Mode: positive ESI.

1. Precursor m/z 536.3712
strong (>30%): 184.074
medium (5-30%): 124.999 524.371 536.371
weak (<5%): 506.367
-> Tentatively the lipid LPC 19:1 (C27H54NO7P, [M+H]+). (p = 0.52). Observed at 132 s.
Annotated peaks: 536.371 precursor; 184.074 C5H15NO4P+; 124.999 C2H6O4P+

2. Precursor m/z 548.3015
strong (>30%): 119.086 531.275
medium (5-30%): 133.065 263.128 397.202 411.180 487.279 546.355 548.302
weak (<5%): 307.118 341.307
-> Likely formula C33H38O6 ([M+NH4]+, ion C33H42NO6+). (p = 0.90). Observed at 132 s.
Annotated peaks: 548.302 precursor; 531.275 C33H39O6+ (loss of NH3); 411.180 C24H27O6+ (loss of C9H15N); 397.202 C24H29O5+ (loss of C9H13NO); 307.118 C16H19O6+; 263.128 C15H19O4+; 133.065 C9H9O+; 119.086 C9H11+

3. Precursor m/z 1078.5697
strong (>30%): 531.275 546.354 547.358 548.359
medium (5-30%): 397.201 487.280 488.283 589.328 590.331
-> Tentative composition C66H80NO12+. This ion alone may not settle the call. Much of the strong signal is not assigned to this ion. Observed at 133 s.

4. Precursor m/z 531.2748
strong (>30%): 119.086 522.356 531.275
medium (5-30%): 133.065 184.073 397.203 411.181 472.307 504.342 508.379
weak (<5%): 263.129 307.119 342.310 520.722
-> Tentative composition C33H39O6+. This ion alone may not settle the call. (p = 0.87). Observed at 135 s.
Annotated peaks: 531.275 precursor; 411.181 C24H27O6+ (loss of C9H12); 397.203 C24H29O5+ (loss of C9H10O); 307.119 C16H19O6+; 263.129 C15H19O4+; 133.065 C9H9O+; 119.086 C9H11+

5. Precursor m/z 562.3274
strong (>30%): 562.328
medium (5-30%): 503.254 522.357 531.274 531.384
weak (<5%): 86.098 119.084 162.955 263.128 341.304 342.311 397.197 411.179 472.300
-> Tentatively the lipid LPC 18:0 or its isomer PC O-18:0 (C26H54NO7P, [M+K]+). This ion alone may not settle the call. (p = 0.50). Observed at 135 s.
Annotated peaks: 562.328 precursor; 522.357 C26H53NO7P+ (loss of HK); 503.254 C23H45KO7P+ (loss of C3H9N); 341.304 C21H41O3+; 263.128 C15H19O4+; 162.955 C2H5KO4P+; 119.084 C9H11+; 86.098 C5H12N+

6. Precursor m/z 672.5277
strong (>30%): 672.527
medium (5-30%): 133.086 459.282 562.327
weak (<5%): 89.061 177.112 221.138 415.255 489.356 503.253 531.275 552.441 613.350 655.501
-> Likely formula C34H70O11 ([M+NH4]+, ion C34H74NO11+). (p = 0.80). Observed at 135 s.
Annotated peaks: 672.527 precursor; 655.501 C34H71O11+ (loss of NH3); 459.282 C20H43O11+; 415.255 C18H39O10+; 221.138 C10H21O5+; 177.112 C8H17O4+; 133.086 C6H13O3+; 89.061 C4H9O2+
Ranked candidates for C34H70O11 [M+NH4]+: 35% CCCCCCCCCCCCCCOCCOCCOCCOCCOCCOCCOCCOCCOCCOCCO; 5% CCCCCCCCCCCCC(C)OCCOCCOCCOCCOCCOCCOCCOCCOCCOCCO (in silico); 60% something else

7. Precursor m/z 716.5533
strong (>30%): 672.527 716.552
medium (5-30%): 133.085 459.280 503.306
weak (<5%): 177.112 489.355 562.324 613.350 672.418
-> Tentative composition C36H78NO12+. Observed at 135 s.

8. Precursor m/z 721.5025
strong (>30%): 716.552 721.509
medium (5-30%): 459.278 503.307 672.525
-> Tentative composition C36H74NaO12+. This ion alone may not settle the call. Much of the strong signal is not assigned to this ion. Observed at 135 s.

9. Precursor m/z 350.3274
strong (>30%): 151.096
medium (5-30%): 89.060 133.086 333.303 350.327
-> [M+NH4]+ of C19H40O4; a weak lead is 2-[2-(2-tridecoxyethoxy)ethoxy]ethanol, CCCCCCCCCCCCCOCCOCCOCCO or something close to it. Class: Organooxygen compounds. (p = 0.51). Observed at 136 s.
Annotated peaks: 350.327 precursor; 333.303 C19H41O4+ (loss of NH3); 151.096 C6H15O4+ (loss of C13H29N)
Ranked candidates for C19H40O4 [M+NH4]+: 51% 2-[2-(2-tridecoxyethoxy)ethoxy]ethanol, CCCCCCCCCCCCCOCCOCCOCCO; 49% something else

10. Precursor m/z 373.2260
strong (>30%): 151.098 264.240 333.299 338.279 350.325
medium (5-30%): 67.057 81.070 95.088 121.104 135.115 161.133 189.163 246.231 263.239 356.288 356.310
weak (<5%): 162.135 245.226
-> Fragments with one fitting formula: 161.133 C12H17+, 81.070 C6H9+. Observed at 136 s.

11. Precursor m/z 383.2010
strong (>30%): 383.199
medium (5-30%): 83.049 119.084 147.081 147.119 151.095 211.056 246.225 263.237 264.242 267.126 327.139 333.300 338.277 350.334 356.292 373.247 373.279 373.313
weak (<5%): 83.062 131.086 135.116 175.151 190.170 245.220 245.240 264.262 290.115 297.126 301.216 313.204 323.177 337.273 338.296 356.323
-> Neutral losses: C4H8 to 327.139. Fragments with one fitting formula: 131.086 C10H11+, 83.062 C4H7N2+. Observed at 136 s.

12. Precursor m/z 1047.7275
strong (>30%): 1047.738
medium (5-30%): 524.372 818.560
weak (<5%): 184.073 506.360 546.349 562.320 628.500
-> Tentative composition C52H109N2O14P2+. This ion alone may not settle the call. Observed at 138 s.

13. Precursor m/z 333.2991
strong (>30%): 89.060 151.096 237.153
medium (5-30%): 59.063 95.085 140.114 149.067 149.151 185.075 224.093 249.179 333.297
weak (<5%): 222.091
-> Tentative composition C19H41O4+. This ion alone may not settle the call. (p = 0.50). Observed at 139 s.
Annotated peaks: 333.297 precursor; 151.096 C6H15O4+ (loss of C13H26); 95.085 C7H11+

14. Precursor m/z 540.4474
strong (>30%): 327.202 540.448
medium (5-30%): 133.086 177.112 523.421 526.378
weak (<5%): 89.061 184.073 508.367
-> Likely formula C28H58O8 ([M+NH4]+, ion C28H62NO8+). (p = 0.85). Observed at 145 s.
Annotated peaks: 540.448 precursor; 523.421 C28H59O8+ (loss of NH3); 327.202 C14H31O8+
Ranked candidates for C28H58O8 [M+NH4]+: 26% CCCCCCCCCCCCCCOCCOCCOCCOCCOCCOCCOCCO; 6% CCCCCCCCCCCCC(C)OCCOCCOCCOCCOCCOCCOCCO (in silico); 68% something else

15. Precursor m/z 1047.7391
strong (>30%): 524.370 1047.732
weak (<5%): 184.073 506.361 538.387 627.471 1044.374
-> Ion formula C52H109N2O14P2+; adduct and structure open. Observed at 148 s.

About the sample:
Sample origin: Mus musculus
Treatment: maternal control diet plus BPA
Material: plasma
Time: 10 months
Study: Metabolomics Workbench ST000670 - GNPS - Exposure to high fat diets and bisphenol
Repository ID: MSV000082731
